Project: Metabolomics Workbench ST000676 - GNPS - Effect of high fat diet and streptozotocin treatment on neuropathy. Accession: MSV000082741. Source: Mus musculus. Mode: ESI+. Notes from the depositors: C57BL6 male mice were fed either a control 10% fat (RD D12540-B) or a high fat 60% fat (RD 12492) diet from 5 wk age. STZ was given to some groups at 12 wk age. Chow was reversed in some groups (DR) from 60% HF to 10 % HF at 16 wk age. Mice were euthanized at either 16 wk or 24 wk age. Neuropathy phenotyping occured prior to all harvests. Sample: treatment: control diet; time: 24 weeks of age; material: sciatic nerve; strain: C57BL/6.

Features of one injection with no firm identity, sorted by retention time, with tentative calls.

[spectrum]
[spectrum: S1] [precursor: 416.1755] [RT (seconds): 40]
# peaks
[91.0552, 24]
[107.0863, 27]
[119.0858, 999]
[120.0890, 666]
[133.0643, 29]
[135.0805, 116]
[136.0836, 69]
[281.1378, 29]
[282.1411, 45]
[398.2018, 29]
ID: Low-mass fragments fit 135.0805 C9H11O+, 119.0858 C9H11+.

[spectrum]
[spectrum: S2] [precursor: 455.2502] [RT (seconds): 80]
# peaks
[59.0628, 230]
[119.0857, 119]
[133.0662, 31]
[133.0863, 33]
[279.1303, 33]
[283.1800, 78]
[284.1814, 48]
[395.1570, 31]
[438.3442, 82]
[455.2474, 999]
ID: Low-mass fragments fit 133.0863 C6H13O3+, 119.0857 C9H11+.

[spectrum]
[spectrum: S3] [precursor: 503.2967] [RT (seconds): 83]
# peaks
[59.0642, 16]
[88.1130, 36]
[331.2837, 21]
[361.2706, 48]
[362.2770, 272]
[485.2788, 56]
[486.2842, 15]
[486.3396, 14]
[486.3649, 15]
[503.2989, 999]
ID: Neutral losses: C2H8NO4P to 362.2770. Low-mass fragments fit 88.1130 C5H14N+.

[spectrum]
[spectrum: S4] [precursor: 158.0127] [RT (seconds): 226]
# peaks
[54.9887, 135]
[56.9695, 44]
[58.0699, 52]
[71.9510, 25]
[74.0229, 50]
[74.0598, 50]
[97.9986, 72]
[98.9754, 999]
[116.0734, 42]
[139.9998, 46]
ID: Likely inorganic or metal-containing ion. (p = 0.80)

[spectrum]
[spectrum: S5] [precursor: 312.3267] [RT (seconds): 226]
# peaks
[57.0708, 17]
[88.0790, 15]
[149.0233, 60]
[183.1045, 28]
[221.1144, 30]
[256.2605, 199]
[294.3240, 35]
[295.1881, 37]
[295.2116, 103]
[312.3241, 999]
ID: Composition C20H42NO+; not identified further. This scan alone may not settle the call.

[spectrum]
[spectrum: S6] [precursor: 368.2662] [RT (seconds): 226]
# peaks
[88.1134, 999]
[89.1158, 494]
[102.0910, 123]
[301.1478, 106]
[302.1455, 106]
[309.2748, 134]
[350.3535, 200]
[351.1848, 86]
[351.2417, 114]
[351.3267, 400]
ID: Neutral losses: NH3 to 351.2417.

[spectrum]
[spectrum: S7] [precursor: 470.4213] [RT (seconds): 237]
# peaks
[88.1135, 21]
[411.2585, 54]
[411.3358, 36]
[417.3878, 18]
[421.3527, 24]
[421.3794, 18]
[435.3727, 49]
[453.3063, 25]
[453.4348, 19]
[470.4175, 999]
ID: Unknown.

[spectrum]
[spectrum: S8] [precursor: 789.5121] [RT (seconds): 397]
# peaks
[184.0728, 236] C9H12O4+•
[603.5349, 106]
[604.5352, 965]
[605.5374, 29]
[648.5034, 27]
[726.5958, 25]
[731.6030, 999]
ID: Ion formula probably C44H79KO7P+. Another ion of the same compound would help confirm this. (p = 0.54)
